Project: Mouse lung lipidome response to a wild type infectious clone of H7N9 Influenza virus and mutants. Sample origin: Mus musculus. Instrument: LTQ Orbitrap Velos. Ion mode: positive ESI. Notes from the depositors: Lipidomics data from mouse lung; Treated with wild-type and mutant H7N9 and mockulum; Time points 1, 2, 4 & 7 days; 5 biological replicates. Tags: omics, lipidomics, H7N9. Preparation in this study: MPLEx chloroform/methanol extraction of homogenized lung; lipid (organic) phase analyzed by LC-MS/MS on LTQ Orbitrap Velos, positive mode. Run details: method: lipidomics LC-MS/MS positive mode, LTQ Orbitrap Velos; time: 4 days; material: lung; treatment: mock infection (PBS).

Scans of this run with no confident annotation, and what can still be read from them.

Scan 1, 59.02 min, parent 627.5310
tall: 105.069 [C8H9+], 95.085 [C7H11+], 131.085 [C10H11+], 109.101 [C8H13+], 269.225 [C20H29+]
medium: 287.235 [C20H31O+], 117.069 [C9H9+], 157.100 [C12H13+], 91.054 [C7H7+], 119.085 [C9H11+], 133.100 [C10H13+], 145.100 [C11H13+], 97.101 [C7H13+], 185.131 [C14H17+], 171.116 [C13H15+], 627.532 [C41H71O4+ (precursor)], 189.163 [C14H21+], 175.111 [C12H15O+], 161.095 [C11H13O+], 147.116 [C11H15+], 341.303 [C21H41O3+], 161.131 [C12H17+], 175.147 [C13H19+], 123.116 [C9H15+], 129.069 [C10H9+], 93.069 [C7H9+], 121.101 [C9H13+], 143.085 [C11H11+], 342.306, 288.239, 199.147 [C15H19+], 270.228, 203.178 [C15H23+], 243.210 [C18H27+], 215.178 [C16H23+], 213.162 [C16H21+]
ID: Best ion formula, uncertain: C41H71O4+.

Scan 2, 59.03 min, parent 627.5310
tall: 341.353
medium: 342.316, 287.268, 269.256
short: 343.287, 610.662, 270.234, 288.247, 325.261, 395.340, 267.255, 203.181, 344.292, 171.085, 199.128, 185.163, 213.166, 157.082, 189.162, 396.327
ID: Ion formula C41H71O4+; adduct and structure open. A better scan would help confirm this. Much of the strong signal is not assigned to this ion.

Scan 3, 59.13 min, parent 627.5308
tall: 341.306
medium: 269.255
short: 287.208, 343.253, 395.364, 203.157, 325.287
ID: Ion formula C41H71O4+; adduct and structure open. A better scan would help confirm this.

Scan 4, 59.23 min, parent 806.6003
tall: 184.072 [C5H15NO4P+]
medium: 361.272 [C23H37O3+], 387.287 [C25H39O3+], 415.318 [C27H43O3+], 446.337 [C24H49NO4P+], 417.334 [C27H45O3+]
short: 119.085 [C9H11+], 389.303 [C25H41O3+], 133.100 [C10H13+], 121.101 [C9H13+], 95.085 [C7H11+], 420.322 [C22H47NO4P+], 348.360 [C24H46N+], 105.069 [C8H9+], 91.054 [C7H7+], 93.069 [C7H9+], 203.178 [C15H23+], 131.085 [C10H11+], 392.290 [C20H43NO4P+], 185.076, 386.275, 117.069 [C9H9+], 107.085 [C8H11+], 322.345 [C22H44N+], 109.101 [C8H13+], 164.007, 147.116, 145.100, 294.314, 135.116, 762.542, 129.054, 124.999, 269.225, 171.116, 385.272
ID: Best ion formula, uncertain: C47H85NO7P+.

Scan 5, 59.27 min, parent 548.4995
tall: 107.049 [C7H7O+], 100.112
medium: 149.059 [C9H9O2+], 460.948, 264.268 [C18H34N+], 101.116, 530.521, 238.731, 374.117, 94.952, 470.098, 196.241, 415.076
ID: Ion formula C35H66NO3+; adduct and structure open. Likely class: Fatty Acyls. A better scan would help confirm this.

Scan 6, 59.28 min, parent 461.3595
tall: 149.023 [C8H5O3+]
short: 387.167, 255.118, 100.112, 269.133, 341.302 [C21H41O3+], 137.056, 272.202, 134.174, 109.101, 117.987, 93.995, 252.892
ID: Likely formula C29H48O4 ([M+H]+, ion C29H49O4+). Likely class: Benzene and substituted derivatives.
Candidates for C29H48O4 [M+H]+, with the chance of each: 1-O-decyl 2-O-undecyl benzene-1,2-dicarboxylate, CCCCCCCCCCCOC(=O)c1ccccc1C(=O)OCCCCCCCCCC (0.16); 2-henicosoxycarbonylbenzoic acid, CCCCCCCCCCCCCCCCCCCCCOC(=O)c1ccccc1C(=O)O (0.10); 2-O-heptan-2-yl 1-O-tetradecyl benzene-1,2-dicarboxylate, CCCCCCCCCCCCCCOC(=O)c1ccccc1C(=O)OC(C)CCCCC (0.03); none of these (0.71)

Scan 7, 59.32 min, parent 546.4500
tall: 100.112 [C6H14N+], 252.267 [C17H34N+]
short: 487.278, 133.085, 165.091
ID: Best ion formula, uncertain: C34H60NO4+.

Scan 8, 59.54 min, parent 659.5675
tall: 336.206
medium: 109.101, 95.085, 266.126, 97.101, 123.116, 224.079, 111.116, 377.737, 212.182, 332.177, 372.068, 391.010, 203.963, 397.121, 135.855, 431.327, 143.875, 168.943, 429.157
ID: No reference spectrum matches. Candidate ion formulas, none certain: C41H75N2O4+ (58% of fragment height). Small ions: 123.116 C9H15+, 111.116 C8H15+, 109.101 C8H13+, 97.101 C7H13+, 95.085 C7H11+.

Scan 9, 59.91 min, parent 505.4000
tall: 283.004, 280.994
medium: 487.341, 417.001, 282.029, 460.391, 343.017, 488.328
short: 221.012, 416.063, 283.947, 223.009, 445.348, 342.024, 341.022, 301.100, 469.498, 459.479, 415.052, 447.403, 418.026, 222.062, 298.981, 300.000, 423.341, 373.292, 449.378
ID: Likely siloxane background ion. A better scan would help confirm this.

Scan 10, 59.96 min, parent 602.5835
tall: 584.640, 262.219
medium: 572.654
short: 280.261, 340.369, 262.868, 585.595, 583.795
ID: Best ion formula, uncertain: C40H76NO2+. Much of the strong signal is not assigned to this ion.

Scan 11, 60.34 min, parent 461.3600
tall: 149.023 [C8H5O3+]
short: 255.119, 461.354, 387.168, 269.137, 100.111, 341.301, 120.965, 181.083, 289.899, 286.738, 97.046, 111.116, 205.854, 97.989
ID: Likely formula C29H48O4 ([M+H]+, ion C29H49O4+). Likely class: Benzene and substituted derivatives.
Candidates for C29H48O4 [M+H]+, with the chance of each: 1-O-decyl 2-O-undecyl benzene-1,2-dicarboxylate, CCCCCCCCCCCOC(=O)c1ccccc1C(=O)OCCCCCCCCCC (0.16); 2-henicosoxycarbonylbenzoic acid, CCCCCCCCCCCCCCCCCCCCCOC(=O)c1ccccc1C(=O)O (0.10); 2-O-heptan-2-yl 1-O-tetradecyl benzene-1,2-dicarboxylate, CCCCCCCCCCCCCCOC(=O)c1ccccc1C(=O)OC(C)CCCCC (0.03); none of these (0.71)

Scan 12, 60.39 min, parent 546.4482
tall: 100.112 [C6H14N+]
short: 487.281, 133.086, 528.473, 104.107, 291.231, 247.205, 109.101, 340.278, 145.051
ID: Best ion formula, uncertain: C34H60NO4+.

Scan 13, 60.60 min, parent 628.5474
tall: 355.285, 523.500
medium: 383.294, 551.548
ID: Ion formula C37H74NO6+; adduct and structure open. A better scan would help confirm this.

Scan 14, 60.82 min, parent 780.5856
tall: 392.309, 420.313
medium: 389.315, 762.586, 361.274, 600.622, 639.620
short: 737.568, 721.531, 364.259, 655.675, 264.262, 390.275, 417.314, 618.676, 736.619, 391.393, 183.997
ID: Best ion formula, uncertain: C45H83NO7P+.

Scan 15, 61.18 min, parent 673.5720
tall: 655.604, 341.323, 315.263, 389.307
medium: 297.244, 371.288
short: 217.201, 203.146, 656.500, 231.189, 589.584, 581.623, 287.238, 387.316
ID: Best ion formula, uncertain: C43H77O5+. Much of the strong signal is not assigned to this ion.

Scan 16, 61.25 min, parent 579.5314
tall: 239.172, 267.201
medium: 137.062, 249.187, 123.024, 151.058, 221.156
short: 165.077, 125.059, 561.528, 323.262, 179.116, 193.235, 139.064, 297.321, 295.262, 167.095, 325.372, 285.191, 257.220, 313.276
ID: Ion formula C37H71O4+; adduct and structure open. A better scan would help confirm this.
